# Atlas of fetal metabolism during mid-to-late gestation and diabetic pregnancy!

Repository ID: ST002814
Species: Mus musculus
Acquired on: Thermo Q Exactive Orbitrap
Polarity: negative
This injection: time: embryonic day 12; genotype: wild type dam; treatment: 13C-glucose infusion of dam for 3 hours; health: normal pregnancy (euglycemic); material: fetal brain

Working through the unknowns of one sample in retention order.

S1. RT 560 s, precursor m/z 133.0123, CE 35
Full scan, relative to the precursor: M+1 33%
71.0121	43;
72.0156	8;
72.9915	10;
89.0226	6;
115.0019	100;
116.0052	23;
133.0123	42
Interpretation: Losses from the precursor: H2O to 115.0019, C2H4O2 to 72.9915. Formula: undetermined. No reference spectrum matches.

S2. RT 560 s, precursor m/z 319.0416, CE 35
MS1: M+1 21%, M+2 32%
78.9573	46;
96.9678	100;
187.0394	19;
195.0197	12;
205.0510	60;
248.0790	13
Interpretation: Composition C8H16O11P-; not identified further. A better scan would help confirm this. Much of the strong signal is not assigned to this ion.

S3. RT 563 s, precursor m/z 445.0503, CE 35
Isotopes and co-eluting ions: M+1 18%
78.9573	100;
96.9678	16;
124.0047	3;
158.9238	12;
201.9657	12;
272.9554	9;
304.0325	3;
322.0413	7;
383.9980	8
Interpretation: [M-H]- of C11H20N4O11P2, probably Cdp-ethanolamine, NCCOP(=O)(O)OP(=O)(O)OCC1OC(n2ccc(N)nc2=O)C(O)C1O. Much of the strong signal is not assigned to this ion.

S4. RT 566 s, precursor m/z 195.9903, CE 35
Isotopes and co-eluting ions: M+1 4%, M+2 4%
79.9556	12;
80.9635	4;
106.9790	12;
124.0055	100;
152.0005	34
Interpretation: C4H6NO6S-; most likely C4H7NO6S as [M-H]-. No structure assigned. Much of the strong signal is not assigned to this ion.

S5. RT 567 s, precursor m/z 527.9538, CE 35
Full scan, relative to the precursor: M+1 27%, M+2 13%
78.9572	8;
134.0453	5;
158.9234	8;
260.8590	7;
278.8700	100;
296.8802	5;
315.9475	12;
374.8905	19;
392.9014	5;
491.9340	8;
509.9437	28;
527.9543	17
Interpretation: Reads as inorganic or metal-containing ion. Estimated probability 0.80.

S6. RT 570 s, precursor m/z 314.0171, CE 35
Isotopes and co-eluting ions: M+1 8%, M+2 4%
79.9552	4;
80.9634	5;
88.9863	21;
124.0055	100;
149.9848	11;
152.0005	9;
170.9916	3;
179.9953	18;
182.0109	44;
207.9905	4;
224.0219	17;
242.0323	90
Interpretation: Composition C8H12NO10S-; not identified further.

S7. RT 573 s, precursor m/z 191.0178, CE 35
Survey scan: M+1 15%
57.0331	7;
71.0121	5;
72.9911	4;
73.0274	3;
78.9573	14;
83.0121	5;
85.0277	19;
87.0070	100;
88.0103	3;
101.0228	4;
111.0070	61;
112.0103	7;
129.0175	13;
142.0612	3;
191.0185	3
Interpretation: Composition C6H7O7-; not identified further. A better scan would help confirm this. Much of the strong signal is not assigned to this ion.

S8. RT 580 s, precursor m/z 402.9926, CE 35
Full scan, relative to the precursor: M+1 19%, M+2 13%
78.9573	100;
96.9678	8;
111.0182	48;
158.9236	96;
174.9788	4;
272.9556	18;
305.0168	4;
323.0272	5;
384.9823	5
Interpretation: Composition C9H13N2O12P2-; not identified further. Much of the strong signal is not assigned to this ion.

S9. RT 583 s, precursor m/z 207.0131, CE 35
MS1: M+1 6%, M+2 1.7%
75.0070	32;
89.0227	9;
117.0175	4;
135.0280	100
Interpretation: Ion formula probably C6H7O8-. A better scan would help confirm this. Much of the strong signal is not assigned to this ion.

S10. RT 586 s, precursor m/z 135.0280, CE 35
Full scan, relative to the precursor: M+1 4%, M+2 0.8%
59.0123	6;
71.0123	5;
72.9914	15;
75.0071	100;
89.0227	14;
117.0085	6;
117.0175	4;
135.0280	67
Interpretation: Losses from the precursor: CH2O2 to 89.0227, C2H4O2 to 75.0071. Formula: undetermined. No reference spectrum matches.

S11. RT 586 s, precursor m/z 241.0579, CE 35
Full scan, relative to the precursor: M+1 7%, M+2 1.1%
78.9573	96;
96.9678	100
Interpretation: C6H14N2O6P-; most likely C6H15N2O6P as [M-H]-. No structure assigned. Much of the strong signal is not assigned to this ion.

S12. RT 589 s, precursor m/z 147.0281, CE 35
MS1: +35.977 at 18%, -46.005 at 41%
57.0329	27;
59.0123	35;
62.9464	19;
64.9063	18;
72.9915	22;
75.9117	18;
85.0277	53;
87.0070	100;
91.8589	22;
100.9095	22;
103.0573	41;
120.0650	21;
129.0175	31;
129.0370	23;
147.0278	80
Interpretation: Losses from the precursor: H2O to 129.0175, C2H4O2 to 87.0070. Formula: undetermined. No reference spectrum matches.

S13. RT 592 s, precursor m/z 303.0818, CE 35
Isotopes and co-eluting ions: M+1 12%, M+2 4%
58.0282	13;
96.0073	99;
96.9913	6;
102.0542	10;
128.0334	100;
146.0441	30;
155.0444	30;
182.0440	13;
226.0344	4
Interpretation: [M-H]- of C11H16N2O8; probably spaglumic acid, CC(=O)NC(CC(=O)O)C(=O)NC(CCC(=O)O)C(=O)O or a near isomer.

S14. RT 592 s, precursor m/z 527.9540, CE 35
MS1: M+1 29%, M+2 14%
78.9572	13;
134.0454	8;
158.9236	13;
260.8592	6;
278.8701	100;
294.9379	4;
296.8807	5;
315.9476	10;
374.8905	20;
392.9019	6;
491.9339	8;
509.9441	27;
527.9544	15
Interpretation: Reads as inorganic or metal-containing ion. Estimated probability 0.80.

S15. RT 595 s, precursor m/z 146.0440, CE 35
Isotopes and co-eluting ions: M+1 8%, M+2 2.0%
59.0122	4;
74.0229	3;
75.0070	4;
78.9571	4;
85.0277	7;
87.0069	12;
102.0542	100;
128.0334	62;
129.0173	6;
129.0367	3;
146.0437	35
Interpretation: Losses from the precursor: H2O to 128.0334, CO2 to 102.0542. Formula: undetermined. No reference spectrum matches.

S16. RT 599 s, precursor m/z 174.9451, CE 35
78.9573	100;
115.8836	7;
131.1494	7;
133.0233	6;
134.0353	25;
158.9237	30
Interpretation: Reads as inorganic or metal-containing ion. A better scan would help confirm this. Estimated probability 0.78.

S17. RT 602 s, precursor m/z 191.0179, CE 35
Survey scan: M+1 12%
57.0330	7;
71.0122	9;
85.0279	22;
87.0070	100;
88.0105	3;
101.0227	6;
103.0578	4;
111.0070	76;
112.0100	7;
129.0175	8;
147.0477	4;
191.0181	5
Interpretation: Composition C6H7O7-; not identified further. A better scan would help confirm this. Much of the strong signal is not assigned to this ion.

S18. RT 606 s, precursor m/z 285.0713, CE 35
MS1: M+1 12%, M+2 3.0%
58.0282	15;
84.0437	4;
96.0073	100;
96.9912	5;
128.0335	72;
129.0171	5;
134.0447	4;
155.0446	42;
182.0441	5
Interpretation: Composition C11H13N2O7-; not identified further.

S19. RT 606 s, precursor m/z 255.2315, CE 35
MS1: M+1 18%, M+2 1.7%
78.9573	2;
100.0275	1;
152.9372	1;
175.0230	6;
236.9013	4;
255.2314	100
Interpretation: Composition C16H31O2-; not identified further.

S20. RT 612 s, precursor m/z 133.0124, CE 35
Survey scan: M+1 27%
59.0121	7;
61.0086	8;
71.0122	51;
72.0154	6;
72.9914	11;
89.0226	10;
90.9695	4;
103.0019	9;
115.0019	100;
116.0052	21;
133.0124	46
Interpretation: Losses from the precursor: H2O to 115.0019, C2H4O2 to 72.9914. Formula: undetermined. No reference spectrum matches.

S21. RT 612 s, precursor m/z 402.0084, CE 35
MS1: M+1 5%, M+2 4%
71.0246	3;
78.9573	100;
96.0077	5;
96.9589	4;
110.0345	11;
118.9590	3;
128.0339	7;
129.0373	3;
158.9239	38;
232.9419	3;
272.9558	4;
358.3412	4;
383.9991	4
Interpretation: Composition C9H14N3O11P2-; not identified further. A better scan would help confirm this. Much of the strong signal is not assigned to this ion.

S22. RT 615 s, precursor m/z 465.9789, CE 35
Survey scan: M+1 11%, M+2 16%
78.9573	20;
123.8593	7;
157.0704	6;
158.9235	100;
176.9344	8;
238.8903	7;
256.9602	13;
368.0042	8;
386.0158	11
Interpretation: [M-H]- of C9H16N3O13P3; best candidate, uncertain: dCTP, Nc1ccn(C2CC(O)C(COP(=O)(O)OP(=O)(O)OP(=O)(O)O)O2)c(=O)n1. Much of the strong signal is not assigned to this ion.
